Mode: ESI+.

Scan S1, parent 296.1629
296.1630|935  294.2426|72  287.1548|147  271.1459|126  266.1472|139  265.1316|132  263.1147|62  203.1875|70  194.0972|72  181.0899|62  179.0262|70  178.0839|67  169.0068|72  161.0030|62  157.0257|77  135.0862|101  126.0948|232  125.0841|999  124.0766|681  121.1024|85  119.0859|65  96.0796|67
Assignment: Tentative composition C19H22NO2+. A better scan would help confirm this. RT 214 s.

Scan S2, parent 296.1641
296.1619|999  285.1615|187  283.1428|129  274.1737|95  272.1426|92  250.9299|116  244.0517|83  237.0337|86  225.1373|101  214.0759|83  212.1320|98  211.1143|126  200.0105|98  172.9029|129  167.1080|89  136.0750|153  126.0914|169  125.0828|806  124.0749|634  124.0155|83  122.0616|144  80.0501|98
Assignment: By mass alone: 167.1080 C10H15O2+, 80.0501 C5H6N+. RT 215 s.

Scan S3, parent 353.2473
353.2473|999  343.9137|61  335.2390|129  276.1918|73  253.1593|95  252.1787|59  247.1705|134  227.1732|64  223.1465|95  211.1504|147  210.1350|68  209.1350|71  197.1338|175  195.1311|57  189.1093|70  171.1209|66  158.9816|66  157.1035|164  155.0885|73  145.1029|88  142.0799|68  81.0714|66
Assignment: Tentative composition C24H33O2+. RT 216 s.

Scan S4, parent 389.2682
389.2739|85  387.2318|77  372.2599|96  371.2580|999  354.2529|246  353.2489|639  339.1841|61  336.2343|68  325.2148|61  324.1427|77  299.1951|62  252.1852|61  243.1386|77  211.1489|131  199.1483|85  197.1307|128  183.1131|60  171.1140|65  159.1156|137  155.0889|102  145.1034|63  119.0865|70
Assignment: Mass differences fit H2O to 371.2580, 2 H2O to 353.2489. Peaks explained: 371.2580 C24H35O3+, 353.2489 C24H33O2+. Tentatively 2b-Hydroxycholate, CC(CCC(=O)O)C1CCC2C3C(O)CC4CC(O)C(O)CC4(C)C3CC(O)C12C or a related isomer (C24H40O6, [M+H-2H2O]+). RT 218 s.

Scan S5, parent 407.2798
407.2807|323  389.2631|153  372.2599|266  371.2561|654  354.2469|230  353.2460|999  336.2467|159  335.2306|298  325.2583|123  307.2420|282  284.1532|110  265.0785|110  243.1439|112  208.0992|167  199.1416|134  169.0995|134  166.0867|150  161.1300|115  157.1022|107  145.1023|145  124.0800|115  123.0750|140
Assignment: Mass differences fit 3 H2O to 353.2460. Main product ions: 371.2561 C24H35O3+, 353.2460 C24H33O2+, 307.2420 C23H31+, 157.1022 C12H13+, 145.1023 C11H13+. Composition C24H39O5+; not identified further. RT 218 s.

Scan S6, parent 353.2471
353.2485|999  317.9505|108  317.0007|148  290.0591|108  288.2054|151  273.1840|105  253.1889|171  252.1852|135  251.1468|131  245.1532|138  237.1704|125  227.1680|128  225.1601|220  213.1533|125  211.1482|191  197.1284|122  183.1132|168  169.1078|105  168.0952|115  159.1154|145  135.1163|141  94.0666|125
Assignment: Tentative composition C24H33O2+. A better scan would help confirm this. Some main peaks are unassigned, so the spectrum may be mixed. RT 220 s.

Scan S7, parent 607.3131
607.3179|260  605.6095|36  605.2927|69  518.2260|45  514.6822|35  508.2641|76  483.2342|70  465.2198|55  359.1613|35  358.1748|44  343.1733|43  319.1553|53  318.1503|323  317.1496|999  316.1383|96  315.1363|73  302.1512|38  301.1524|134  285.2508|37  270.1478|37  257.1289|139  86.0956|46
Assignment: Tentative composition C33H43N4O7+. The call may need more than this one scan. RT 221 s.

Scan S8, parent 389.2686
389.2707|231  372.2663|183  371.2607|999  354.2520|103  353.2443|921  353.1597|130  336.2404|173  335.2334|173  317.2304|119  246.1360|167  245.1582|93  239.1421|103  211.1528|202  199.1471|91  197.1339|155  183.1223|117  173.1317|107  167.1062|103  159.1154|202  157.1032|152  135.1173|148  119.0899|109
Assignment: Composition C24H37O4+; not identified further. RT 231 s.

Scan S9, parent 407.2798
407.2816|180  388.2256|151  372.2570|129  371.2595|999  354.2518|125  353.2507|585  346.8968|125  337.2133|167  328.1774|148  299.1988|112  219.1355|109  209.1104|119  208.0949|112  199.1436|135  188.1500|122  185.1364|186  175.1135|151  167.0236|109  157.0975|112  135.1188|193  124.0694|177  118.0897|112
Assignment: Mass differences fit 2 H2O to 371.2595. Tentative composition C24H39O5+. Some main peaks are unassigned, so the spectrum may be mixed. RT 232 s.

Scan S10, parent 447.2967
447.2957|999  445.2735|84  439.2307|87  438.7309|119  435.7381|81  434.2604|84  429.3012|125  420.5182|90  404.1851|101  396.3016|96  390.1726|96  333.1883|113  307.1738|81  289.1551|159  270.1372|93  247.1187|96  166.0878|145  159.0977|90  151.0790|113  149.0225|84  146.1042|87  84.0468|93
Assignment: Tentative composition C21H44NaO8+. Another ion of the same compound would help confirm this. RT 234 s.

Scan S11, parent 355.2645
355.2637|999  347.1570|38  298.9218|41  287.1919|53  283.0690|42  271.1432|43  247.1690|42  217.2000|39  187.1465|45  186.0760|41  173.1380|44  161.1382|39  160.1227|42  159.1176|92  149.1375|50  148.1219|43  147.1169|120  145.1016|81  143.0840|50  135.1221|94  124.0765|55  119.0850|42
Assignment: Tentative composition C24H35O2+. RT 236 s.

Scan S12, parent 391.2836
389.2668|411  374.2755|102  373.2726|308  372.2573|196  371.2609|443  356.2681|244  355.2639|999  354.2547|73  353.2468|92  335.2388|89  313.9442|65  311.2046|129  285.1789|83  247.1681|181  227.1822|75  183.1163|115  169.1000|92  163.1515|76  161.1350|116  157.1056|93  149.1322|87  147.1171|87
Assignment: Mass differences fit H2O to 373.2726, 2 H2O to 355.2639. Composition C24H39O4+; not identified further. RT 236 s.

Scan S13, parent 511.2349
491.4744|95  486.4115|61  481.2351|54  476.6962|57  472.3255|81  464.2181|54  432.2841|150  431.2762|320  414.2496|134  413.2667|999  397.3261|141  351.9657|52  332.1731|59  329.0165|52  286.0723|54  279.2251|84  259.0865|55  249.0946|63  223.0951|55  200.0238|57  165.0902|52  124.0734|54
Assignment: Mass differences fit SO3 to 431.2762. Fragments: 431.2762 C24H40NaO5+, 413.2667 C24H38NaO4+, 259.0865 C8H19O7S+, 165.0902 C10H13O2+. Likely formula C24H40O8S ([M+Na]+, ion C24H40NaO8S+). RT 239 s.

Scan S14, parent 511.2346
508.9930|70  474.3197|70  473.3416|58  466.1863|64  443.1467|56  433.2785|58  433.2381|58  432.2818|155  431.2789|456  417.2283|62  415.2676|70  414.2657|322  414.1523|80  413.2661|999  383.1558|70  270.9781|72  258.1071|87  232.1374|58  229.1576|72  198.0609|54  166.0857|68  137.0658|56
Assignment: Mass differences fit SO3 to 431.2789. Fragment formulas: 433.2381 C23H38NaO4S+, 431.2789 C24H40NaO5+, 413.2661 C24H38NaO4+. Likely formula C24H40O8S ([M+Na]+, ion C24H40NaO8S+). RT 240 s.

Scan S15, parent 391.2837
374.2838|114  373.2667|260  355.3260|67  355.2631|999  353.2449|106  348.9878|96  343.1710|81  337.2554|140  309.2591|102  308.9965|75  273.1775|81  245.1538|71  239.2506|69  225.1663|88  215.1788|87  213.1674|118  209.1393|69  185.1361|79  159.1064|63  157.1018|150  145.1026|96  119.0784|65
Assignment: Mass differences fit 2 H2O to 355.2631. Main product ions: 355.2631 C24H35O2+, 337.2554 C24H33O+, 309.2591 C23H33+, 245.1538 C16H21O2+, 215.1788 C16H23+, 157.1018 C12H13+. Likely formula C24H38O4 ([M+H]+, ion C24H39O4+). Class: Steroids and steroid derivatives. RT 242 s.

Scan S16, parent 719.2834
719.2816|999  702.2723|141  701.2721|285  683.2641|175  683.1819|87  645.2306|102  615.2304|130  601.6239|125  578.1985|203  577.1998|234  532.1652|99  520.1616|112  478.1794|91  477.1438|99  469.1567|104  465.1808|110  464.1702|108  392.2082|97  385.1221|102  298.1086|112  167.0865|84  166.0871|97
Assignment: Mass differences fit H2O to 701.2721, 2 H2O to 683.2641. Candidate ion formulas, none certain: C38H43N2O12+ 0.13. RT 244 s.

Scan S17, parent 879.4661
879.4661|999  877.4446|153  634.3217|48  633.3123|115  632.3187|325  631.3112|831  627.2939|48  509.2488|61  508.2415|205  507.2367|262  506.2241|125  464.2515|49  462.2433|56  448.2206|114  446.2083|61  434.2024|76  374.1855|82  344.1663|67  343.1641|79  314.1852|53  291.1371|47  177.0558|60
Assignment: Tentative composition C42H71O19+. A better scan would help confirm this. RT 246 s.

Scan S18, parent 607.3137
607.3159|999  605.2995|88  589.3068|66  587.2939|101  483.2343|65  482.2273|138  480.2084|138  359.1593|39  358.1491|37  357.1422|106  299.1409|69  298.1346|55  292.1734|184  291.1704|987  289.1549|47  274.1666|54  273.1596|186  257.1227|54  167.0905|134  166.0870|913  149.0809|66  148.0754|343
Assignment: Likely formula C33H42N4O7 ([M+H]+, ion C33H43N4O7+). Class: Tetrapyrroles and derivatives. RT 247 s.

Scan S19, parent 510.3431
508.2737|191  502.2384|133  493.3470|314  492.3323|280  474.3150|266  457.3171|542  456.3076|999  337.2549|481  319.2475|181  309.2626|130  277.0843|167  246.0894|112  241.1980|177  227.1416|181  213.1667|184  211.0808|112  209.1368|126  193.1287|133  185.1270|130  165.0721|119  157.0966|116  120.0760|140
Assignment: Mass differences fit H2O to 492.3323. Composition C28H48NO7+; not identified further. RT 247 s.

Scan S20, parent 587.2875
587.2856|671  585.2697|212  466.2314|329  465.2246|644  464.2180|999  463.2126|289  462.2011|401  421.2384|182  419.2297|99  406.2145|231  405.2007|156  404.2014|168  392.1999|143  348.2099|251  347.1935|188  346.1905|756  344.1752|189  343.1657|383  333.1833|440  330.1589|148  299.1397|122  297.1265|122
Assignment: Likely formula C33H38N4O6 ([M+H]+, ion C33H39N4O6+). Class: Tetrapyrroles and derivatives. RT 248 s.
Structure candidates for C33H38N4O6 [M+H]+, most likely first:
- C=CC1=C(C)C(Cc2[nH]c(C=c3[nH]c(=CC4=NC(=O)C(C)C4=CC)c(C)c3CCC(=O)O)c(CCC(=O)O)c2C)NC1=O: 45%
- other: 55%

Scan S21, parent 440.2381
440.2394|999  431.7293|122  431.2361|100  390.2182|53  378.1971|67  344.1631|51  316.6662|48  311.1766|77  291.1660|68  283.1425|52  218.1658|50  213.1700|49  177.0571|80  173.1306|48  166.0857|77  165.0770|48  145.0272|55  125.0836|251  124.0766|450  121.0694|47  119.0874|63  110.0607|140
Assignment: By mass alone: 124.0766 C7H10NO+. RT 248 s.

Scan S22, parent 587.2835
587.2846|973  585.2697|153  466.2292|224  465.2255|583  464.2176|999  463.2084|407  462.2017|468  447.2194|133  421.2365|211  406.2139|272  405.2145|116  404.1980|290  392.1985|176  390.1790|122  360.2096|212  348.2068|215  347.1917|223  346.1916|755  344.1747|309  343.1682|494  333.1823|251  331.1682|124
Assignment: Fragment formulas: 464.2176 C26H30N3O5+, 346.1916 C22H24N3O+, 343.1682 C24H23O2+. Likely formula C33H38N4O6 ([M+H]+, ion C33H39N4O6+). RT 250 s.
Structure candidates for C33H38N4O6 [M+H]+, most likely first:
- C=CC1=C(C)C(Cc2[nH]c(C=c3[nH]c(=CC4=NC(=O)C(C)C4=CC)c(C)c3CCC(=O)O)c(CCC(=O)O)c2C)NC1=O: 45%
- other: 55%

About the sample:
Species: Homo sapiens
MS platform: impact
Study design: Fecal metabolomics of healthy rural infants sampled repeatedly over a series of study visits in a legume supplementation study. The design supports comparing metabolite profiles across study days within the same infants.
Time: day 24
Clinical group: healthy
Method: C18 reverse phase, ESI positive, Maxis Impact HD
Extract: ethanol-water (9:1)
Material: feces
Data set: Malawi Legume Study
MassIVE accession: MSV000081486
